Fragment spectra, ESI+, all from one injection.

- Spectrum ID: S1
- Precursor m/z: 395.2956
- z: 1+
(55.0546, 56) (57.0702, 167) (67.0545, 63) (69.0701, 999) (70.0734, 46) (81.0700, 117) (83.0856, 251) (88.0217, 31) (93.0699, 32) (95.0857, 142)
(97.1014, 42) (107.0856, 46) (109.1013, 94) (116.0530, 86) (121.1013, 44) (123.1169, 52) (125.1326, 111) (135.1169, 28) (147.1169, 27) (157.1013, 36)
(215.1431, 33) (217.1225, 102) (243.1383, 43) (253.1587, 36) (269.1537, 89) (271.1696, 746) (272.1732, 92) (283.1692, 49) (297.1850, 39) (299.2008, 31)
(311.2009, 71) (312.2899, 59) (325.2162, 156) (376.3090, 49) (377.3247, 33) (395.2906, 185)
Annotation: By mass alone: 125.1326 C9H17+, 109.1013 C8H13+, 95.0857 C7H11+, 83.0856 C6H11+, 81.0700 C6H9+, 69.0701 C5H9+, 67.0545 C5H7+, 57.0702 C4H9+, 55.0546 C4H7+. Ranked ion formulas (unconfirmed): C27H39O2+, score 0.47. RT = 433 s

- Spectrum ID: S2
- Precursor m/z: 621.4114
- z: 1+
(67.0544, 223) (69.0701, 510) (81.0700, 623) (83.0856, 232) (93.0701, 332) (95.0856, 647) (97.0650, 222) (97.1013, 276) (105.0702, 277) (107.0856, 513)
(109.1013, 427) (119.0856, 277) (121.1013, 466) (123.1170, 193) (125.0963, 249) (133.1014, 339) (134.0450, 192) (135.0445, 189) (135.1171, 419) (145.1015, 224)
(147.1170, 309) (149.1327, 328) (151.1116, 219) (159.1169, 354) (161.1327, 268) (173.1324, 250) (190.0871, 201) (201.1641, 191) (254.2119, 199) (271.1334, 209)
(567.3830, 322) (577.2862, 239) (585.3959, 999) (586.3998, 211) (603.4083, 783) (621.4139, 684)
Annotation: By mass alone: 173.1324 C13H17+, 161.1327 C12H17+, 159.1169 C12H15+, 151.1116 C10H15O+, 149.1327 C11H17+, 147.1170 C11H15+, 145.1015 C11H13+, 135.1171 C10H15+, 125.0963 C8H13O+, 119.0856 C9H11+, 109.1013 C8H13+, 107.0856 C8H11+, 105.0702 C8H9+, 97.1013 C7H13+, 97.0650 C6H9O+, 95.0856 C7H11+, 93.0701 C7H9+, 83.0856 C6H11+, 81.0700 C6H9+, 69.0701 C5H9+, 67.0544 C5H7+. RT = 438 s

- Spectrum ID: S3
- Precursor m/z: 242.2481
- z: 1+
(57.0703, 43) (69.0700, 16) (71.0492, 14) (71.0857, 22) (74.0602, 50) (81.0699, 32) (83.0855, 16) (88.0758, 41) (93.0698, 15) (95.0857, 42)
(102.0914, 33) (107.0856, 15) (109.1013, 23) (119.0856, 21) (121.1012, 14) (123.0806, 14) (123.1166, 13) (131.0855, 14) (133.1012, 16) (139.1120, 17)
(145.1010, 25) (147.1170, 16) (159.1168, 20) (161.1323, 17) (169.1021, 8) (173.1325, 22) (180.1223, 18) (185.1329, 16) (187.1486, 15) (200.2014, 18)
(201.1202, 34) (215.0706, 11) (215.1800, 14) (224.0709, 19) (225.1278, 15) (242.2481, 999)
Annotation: Likely formula C15H31NO ([M+H]+, ion C15H32NO+). RT = 445 s.
Annotated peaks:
- m/z 57.0703 C4H9+ loss of C11H23NO
- m/z 69.0700 C5H9+ loss of C10H23NO
- m/z 71.0492 C4H7O+ loss of C11H25N
- m/z 71.0857 C5H11+ loss of C10H21NO
- m/z 74.0602 C3H8NO+ loss of C12H24
- m/z 81.0699 C6H9+ loss of C9H23NO
- m/z 83.0855 C6H11+ loss of C9H21NO
- m/z 88.0758 C4H10NO+ loss of C11H22
- m/z 93.0698 C7H9+ loss of C8H23NO
- m/z 95.0857 C7H11+ loss of C8H21NO
- m/z 102.0914 C5H12NO+ loss of C10H20
- m/z 107.0856 C8H11+ loss of C7H21NO
- m/z 109.1013 C8H13+ loss of C7H19NO
- m/z 200.2014 C12H26NO+ loss of C3H6
- m/z 242.2481 C15H32NO+ (precursor)
Structure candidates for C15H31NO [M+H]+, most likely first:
- Pentadecanamide, CCCCCCCCCCCCCCC(N)=O, p=0.21
- none of these, p=0.79

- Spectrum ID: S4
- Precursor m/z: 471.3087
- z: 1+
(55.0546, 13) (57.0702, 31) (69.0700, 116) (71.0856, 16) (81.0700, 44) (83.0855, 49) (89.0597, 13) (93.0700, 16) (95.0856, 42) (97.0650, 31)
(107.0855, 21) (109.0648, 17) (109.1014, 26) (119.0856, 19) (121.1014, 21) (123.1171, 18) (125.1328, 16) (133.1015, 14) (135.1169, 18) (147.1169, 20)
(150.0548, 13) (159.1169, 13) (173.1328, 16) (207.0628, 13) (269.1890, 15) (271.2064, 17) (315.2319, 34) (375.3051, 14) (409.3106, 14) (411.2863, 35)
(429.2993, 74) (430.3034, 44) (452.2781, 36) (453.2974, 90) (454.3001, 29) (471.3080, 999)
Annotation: Tentative composition C27H44NaO5+. RT = 450 s.
Annotated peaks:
- m/z 55.0546 C4H7+
- m/z 57.0702 C4H9+
- m/z 69.0700 C5H9+
- m/z 71.0856 C5H11+
- m/z 81.0700 C6H9+
- m/z 83.0855 C6H11+
- m/z 93.0700 C7H9+
- m/z 95.0856 C7H11+
- m/z 97.0650 C6H9O+
- m/z 107.0855 C8H11+
- m/z 109.0648 C7H9O+
- m/z 109.1014 C8H13+
- m/z 119.0856 C9H11+
- m/z 125.1328 C9H17+
- m/z 135.1169 C10H15+
- m/z 147.1169 C11H15+
- m/z 159.1169 C12H15+
- m/z 173.1328 C13H17+
- m/z 207.0628 C9H12NaO4+
- m/z 271.2064 C19H27O+
- m/z 315.2319 C21H31O2+ loss of C6H13NaO3
- m/z 411.2863 C25H40NaO3+ loss of C2H4O2
- m/z 453.2974 C27H42NaO4+ loss of H2O
- m/z 471.3080 C27H44NaO5+ (precursor)

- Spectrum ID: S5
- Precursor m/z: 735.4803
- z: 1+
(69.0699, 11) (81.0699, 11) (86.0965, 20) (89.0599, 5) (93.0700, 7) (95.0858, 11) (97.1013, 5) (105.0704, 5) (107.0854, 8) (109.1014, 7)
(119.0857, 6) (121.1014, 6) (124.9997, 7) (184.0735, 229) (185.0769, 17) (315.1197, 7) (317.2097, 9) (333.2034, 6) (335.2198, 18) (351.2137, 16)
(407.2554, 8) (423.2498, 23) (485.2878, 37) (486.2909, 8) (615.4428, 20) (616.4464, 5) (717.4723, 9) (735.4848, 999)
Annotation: By mass alone: 95.0858 C7H11+, 86.0965 C5H12N+. RT = 451 s

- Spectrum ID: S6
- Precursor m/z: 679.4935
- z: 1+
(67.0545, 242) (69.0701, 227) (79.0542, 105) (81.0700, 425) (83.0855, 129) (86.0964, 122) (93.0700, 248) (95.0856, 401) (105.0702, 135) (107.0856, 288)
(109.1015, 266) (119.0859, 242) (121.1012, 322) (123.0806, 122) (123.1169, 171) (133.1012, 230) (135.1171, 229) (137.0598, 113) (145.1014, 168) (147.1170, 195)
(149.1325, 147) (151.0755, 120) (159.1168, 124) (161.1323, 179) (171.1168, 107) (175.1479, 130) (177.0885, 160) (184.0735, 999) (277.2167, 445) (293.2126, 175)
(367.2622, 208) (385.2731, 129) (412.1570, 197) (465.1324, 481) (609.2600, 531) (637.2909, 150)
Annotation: By mass alone: 171.1168 C13H15+, 161.1323 C12H17+, 159.1168 C12H15+, 149.1325 C11H17+, 147.1170 C11H15+, 145.1014 C11H13+, 137.0598 C8H9O2+, 135.1171 C10H15+, 123.0806 C8H11O+, 119.0859 C9H11+, 109.1015 C8H13+, 107.0856 C8H11+, 105.0702 C8H9+, 95.0856 C7H11+, 93.0700 C7H9+, 86.0964 C5H12N+, 83.0855 C6H11+, 81.0700 C6H9+, 79.0542 C6H7+, 69.0701 C5H9+, 67.0545 C5H7+. RT = 468 s

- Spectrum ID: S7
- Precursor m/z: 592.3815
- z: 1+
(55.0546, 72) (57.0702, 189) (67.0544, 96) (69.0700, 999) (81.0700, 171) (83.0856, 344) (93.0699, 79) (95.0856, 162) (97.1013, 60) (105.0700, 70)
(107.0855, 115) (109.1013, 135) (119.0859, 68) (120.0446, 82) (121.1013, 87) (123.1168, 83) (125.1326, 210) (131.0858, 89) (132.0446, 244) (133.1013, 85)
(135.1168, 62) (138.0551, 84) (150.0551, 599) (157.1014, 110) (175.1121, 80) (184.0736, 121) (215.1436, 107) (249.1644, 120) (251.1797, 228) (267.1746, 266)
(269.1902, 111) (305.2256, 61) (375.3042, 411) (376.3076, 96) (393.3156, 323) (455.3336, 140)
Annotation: By mass alone: 157.1014 C12H13+, 138.0551 C7H8NO2+, 135.1168 C10H15+, 131.0858 C10H11+, 125.1326 C9H17+, 119.0859 C9H11+, 109.1013 C8H13+, 107.0855 C8H11+, 105.0700 C8H9+, 97.1013 C7H13+, 95.0856 C7H11+, 93.0699 C7H9+, 83.0856 C6H11+, 81.0700 C6H9+, 69.0700 C5H9+, 67.0544 C5H7+, 57.0702 C4H9+, 55.0546 C4H7+. Ranked ion formulas (unconfirmed): C31H55NNaO8+, score 0.18. RT = 478 s

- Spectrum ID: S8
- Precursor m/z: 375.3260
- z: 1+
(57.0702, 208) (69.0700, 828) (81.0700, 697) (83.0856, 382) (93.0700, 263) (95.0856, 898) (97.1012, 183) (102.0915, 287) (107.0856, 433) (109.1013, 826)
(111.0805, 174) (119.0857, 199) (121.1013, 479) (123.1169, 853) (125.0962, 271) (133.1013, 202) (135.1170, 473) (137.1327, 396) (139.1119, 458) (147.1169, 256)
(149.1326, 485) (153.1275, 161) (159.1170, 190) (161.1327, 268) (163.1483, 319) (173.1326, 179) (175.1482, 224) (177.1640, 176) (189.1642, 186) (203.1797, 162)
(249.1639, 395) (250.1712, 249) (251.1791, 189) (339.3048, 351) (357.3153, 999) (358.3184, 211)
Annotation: Losses from the precursor: H2O to 357.3153, 2 H2O to 339.3048. By mass alone: 173.1326 C13H17+, 163.1483 C12H19+, 161.1327 C12H17+, 159.1170 C12H15+, 153.1275 C10H17O+, 149.1326 C11H17+, 147.1169 C11H15+, 139.1119 C9H15O+, 137.1327 C10H17+, 135.1170 C10H15+, 125.0962 C8H13O+, 119.0857 C9H11+, 111.0805 C7H11O+, 109.1013 C8H13+, 107.0856 C8H11+, 102.0915 C5H12NO+, 97.1012 C7H13+, 95.0856 C7H11+, 93.0700 C7H9+, 83.0856 C6H11+, 81.0700 C6H9+, 69.0700 C5H9+, 57.0702 C4H9+. RT = 479 s

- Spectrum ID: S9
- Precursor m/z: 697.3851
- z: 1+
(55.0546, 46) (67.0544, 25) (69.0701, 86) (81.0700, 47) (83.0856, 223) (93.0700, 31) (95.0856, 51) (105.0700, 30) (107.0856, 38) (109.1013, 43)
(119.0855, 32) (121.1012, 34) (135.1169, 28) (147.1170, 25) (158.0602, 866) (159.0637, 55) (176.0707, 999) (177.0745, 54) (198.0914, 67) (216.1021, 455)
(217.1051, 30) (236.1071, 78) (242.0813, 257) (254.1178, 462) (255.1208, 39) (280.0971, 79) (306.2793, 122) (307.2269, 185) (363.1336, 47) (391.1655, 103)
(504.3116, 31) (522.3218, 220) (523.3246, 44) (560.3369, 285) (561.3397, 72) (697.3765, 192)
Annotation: By mass alone: 95.0856 C7H11+, 83.0856 C6H11+, 69.0701 C5H9+. Ranked ion formulas (unconfirmed): C42H53N2O7+, score 0.21. RT = 486 s

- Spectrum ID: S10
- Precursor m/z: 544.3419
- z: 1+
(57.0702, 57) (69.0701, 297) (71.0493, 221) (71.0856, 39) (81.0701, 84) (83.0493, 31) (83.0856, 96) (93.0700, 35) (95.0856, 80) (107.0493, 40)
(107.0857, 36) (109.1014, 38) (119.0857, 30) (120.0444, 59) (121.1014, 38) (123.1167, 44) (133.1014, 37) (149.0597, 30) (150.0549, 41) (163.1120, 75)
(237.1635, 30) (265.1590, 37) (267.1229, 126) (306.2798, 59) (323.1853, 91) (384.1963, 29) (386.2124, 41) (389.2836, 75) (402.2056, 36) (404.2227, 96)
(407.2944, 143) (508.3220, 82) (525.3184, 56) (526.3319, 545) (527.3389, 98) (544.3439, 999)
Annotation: Losses from the precursor: H2O to 526.3319, 2 H2O to 508.3220. Ranked ion formulas (unconfirmed): C35H46NO4+, score 0.88; C27H50N3O6S+, score 0.12. If C35H46NO4+: fragments: 526.3319 C35H44NO3+, 508.3220 C35H42NO2+, 407.2944 C28H39O2+, 404.2227 C26H30NO3+, 402.2056 C26H28NO3+, 389.2836 C28H37O+, 386.2124 C26H28NO2+, 384.1963 C26H26NO2+, 306.2798 C20H36NO+, 265.1590 C19H21O+, 237.1635 C18H21+, 163.1120 C11H15O+, 150.0549 C8H8NO2+, 149.0597 C9H9O2+, 120.0444 C7H6NO+, 119.0857 C9H11+, 109.1014 C8H13+, 107.0857 C8H11+, 107.0493 C7H7O+, 95.0856 C7H11+, 93.0700 C7H9+, 83.0856 C6H11+, 83.0493 C5H7O+, 81.0701 C6H9+, 71.0856 C5H11+, 71.0493 C4H7O+, 69.0701 C5H9+, 57.0702 C4H9+. RT = 487 s

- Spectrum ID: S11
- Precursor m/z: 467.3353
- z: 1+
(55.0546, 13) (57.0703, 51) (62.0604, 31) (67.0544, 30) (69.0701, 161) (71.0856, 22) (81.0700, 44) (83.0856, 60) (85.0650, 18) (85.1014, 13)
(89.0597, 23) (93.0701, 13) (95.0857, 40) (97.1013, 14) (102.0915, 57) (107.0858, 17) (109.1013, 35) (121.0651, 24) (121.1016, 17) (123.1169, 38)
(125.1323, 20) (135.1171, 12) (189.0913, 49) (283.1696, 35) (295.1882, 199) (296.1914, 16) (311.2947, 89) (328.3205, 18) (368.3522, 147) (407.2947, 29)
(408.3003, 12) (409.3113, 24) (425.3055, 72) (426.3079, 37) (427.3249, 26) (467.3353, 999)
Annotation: Likely formula C25H48O6 ([M+Na]+, ion C25H48NaO6+). This scan alone may not settle the call. RT = 500 s.
Annotated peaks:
- m/z 55.0546 C4H7+
- m/z 57.0703 C4H9+
- m/z 67.0544 C5H7+
- m/z 69.0701 C5H9+
- m/z 71.0856 C5H11+
- m/z 81.0700 C6H9+
- m/z 83.0856 C6H11+
- m/z 85.0650 C5H9O+
- m/z 85.1014 C6H13+
- m/z 93.0701 C7H9+
- m/z 95.0857 C7H11+
- m/z 97.1013 C7H13+
- m/z 107.0858 C8H11+
- m/z 109.1013 C8H13+
- m/z 121.0651 C8H9O+
- m/z 125.1323 C9H17+
- m/z 135.1171 C10H15+
- m/z 189.0913 C12H13O2+
- m/z 295.1882 C15H28NaO4+ loss of C10H20O2
- m/z 311.2947 C20H39O2+ loss of C5H9NaO4
- m/z 467.3353 C25H48NaO6+ (precursor)
Structure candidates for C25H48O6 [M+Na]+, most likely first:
- CCCCCCCCCC(=O)OCC(CO)(CO)COC(=O)CCCCCCCCC, p=0.18
- none of these, p=0.82

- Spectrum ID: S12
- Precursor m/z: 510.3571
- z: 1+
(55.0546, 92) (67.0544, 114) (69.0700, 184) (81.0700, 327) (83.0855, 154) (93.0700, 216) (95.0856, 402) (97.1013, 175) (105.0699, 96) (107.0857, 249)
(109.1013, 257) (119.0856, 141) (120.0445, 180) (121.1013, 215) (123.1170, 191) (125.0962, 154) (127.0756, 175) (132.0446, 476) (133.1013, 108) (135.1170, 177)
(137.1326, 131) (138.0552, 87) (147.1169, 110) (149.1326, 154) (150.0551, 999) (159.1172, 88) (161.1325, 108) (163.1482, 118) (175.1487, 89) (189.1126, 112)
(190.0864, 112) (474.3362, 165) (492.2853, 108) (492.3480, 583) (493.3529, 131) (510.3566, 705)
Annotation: Losses from the precursor: 2 H2O to 474.3362. Ranked ion formulas (unconfirmed): C32H48NO4+, score 0.70. If C32H48NO4+: peaks explained: 492.3480 C32H46NO3+, 474.3362 C32H44NO2+, 190.0864 C11H12NO2+, 189.1126 C9H17O4+, 175.1487 C13H19+, 163.1482 C12H19+, 161.1325 C12H17+, 159.1172 C12H15+, 150.0551 C8H8NO2+, 149.1326 C11H17+, 147.1169 C11H15+, 138.0552 C7H8NO2+, 137.1326 C10H17+, 135.1170 C10H15+, 132.0446 C8H6NO+, 127.0756 C7H11O2+, 125.0962 C8H13O+, 120.0445 C7H6NO+, 119.0856 C9H11+, 109.1013 C8H13+, 107.0857 C8H11+, 105.0699 C8H9+, 97.1013 C7H13+, 95.0856 C7H11+, 93.0700 C7H9+, 83.0855 C6H11+, 81.0700 C6H9+, 69.0700 C5H9+, 67.0544 C5H7+, 55.0546 C4H7+. RT = 522 s

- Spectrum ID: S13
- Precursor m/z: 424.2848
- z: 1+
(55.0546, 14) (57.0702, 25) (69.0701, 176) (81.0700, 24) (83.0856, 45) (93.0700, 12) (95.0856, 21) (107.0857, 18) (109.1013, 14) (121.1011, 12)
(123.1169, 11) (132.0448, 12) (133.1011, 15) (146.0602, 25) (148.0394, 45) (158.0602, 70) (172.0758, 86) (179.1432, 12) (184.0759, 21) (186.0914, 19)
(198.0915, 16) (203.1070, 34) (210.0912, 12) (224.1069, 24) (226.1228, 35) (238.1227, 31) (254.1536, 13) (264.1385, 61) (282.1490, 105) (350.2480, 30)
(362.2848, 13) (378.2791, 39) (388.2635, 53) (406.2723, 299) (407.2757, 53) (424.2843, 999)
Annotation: Likely formula C27H37NO3 ([M+H]+, ion C27H38NO3+). RT = 524 s.
Annotated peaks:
- m/z 55.0546 C4H7+
- m/z 57.0702 C4H9+
- m/z 69.0701 C5H9+
- m/z 81.0700 C6H9+
- m/z 83.0856 C6H11+
- m/z 95.0856 C7H11+
- m/z 107.0857 C8H11+
- m/z 109.1013 C8H13+
- m/z 132.0448 C8H6NO+
- m/z 146.0602 C9H8NO+
- m/z 148.0394 C8H6NO2+
- m/z 158.0602 C10H8NO+
- m/z 172.0758 C11H10NO+
- m/z 179.1432 C12H19O+
- m/z 184.0759 C12H10NO+
- m/z 186.0914 C12H12NO+
- m/z 198.0915 C13H12NO+
- m/z 203.1070 C13H15O2+
- m/z 210.0912 C14H12NO+
- m/z 224.1069 C15H14NO+
- m/z 226.1228 C15H16NO+ loss of C12H22O2
- m/z 238.1227 C16H16NO+ loss of C11H22O2
- m/z 254.1536 C17H20NO+ loss of C10H18O2
- m/z 264.1385 C18H18NO+ loss of C9H20O2
- m/z 282.1490 C18H20NO2+ loss of C9H18O
- m/z 350.2480 C24H32NO+ loss of C3H6O2
- m/z 362.2848 C26H36N+ loss of CH2O3
- m/z 378.2791 C26H36NO+ loss of CH2O2
- m/z 388.2635 C27H34NO+ loss of 2 H2O
- m/z 424.2843 C27H38NO3+ (precursor)

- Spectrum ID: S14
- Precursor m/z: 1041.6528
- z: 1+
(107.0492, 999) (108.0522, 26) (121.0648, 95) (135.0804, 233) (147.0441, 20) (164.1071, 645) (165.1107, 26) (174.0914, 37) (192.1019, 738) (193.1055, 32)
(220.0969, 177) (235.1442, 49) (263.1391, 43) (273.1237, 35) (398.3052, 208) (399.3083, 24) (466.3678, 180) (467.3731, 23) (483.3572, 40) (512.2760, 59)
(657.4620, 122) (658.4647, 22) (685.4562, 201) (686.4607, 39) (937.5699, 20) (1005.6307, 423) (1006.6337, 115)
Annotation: Losses from the precursor: 2 H2O to 1005.6307. By mass alone: 164.1071 C10H14NO+, 135.0804 C9H11O+, 121.0648 C8H9O+, 107.0492 C7H7O+. RT = 528 s

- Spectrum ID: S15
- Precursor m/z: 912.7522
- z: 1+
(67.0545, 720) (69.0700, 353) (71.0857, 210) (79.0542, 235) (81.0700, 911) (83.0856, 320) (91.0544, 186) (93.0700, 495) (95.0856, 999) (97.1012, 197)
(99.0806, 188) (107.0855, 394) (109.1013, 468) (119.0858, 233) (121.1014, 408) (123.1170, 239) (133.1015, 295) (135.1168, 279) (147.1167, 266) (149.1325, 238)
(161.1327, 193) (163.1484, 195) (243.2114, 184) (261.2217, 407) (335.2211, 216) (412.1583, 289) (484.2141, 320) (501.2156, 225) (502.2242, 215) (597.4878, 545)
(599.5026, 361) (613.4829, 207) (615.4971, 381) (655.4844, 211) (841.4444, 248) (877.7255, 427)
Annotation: By mass alone: 163.1484 C12H19+, 161.1327 C12H17+, 149.1325 C11H17+, 147.1167 C11H15+, 135.1168 C10H15+, 119.0858 C9H11+, 109.1013 C8H13+, 107.0855 C8H11+, 99.0806 C6H11O+, 97.1012 C7H13+, 95.0856 C7H11+, 93.0700 C7H9+, 91.0544 C7H7+, 83.0856 C6H11+, 81.0700 C6H9+, 79.0542 C6H7+, 71.0857 C5H11+, 69.0700 C5H9+, 67.0545 C5H7+. Possible markers: 91.0544 (benzyl or tropylium). RT = 705 s

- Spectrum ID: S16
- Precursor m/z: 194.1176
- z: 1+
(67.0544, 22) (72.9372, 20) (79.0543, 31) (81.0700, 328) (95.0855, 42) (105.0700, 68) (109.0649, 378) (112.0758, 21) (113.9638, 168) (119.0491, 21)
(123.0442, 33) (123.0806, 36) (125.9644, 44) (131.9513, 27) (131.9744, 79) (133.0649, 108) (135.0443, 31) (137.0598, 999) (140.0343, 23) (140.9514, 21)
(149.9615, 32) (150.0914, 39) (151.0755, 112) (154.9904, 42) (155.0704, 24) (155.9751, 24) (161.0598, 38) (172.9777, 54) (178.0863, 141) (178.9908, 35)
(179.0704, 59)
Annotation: Tentative composition C11H16NO2+. RT = 730 s.
Annotated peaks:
- m/z 81.0700 C6H9+ loss of C5H7NO2
- m/z 95.0855 C7H11+ loss of C4H5NO2
- m/z 105.0700 C8H9+ loss of C3H7NO2
- m/z 109.0649 C7H9O+ loss of C4H7NO
- m/z 133.0649 C9H9O+ loss of C2H7NO
- m/z 137.0598 C8H9O2+ loss of C3H7N
- m/z 151.0755 C9H11O2+ loss of C2H5N
- m/z 178.0863 C10H12NO2+ loss of CH4

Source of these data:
Organism or sample type: Alternaria
Acquired on: Q Exactive
Study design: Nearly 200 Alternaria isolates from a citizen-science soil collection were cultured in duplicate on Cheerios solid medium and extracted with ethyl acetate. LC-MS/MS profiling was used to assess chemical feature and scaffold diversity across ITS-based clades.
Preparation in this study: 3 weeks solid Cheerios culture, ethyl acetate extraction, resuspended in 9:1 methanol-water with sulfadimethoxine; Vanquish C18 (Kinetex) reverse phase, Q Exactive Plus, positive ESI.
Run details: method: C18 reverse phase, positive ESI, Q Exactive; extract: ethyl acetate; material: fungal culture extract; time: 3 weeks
Dataset: Chemical and Genetic Fungal Diversity
Keywords: LCMS, ALTERNARIA
Repository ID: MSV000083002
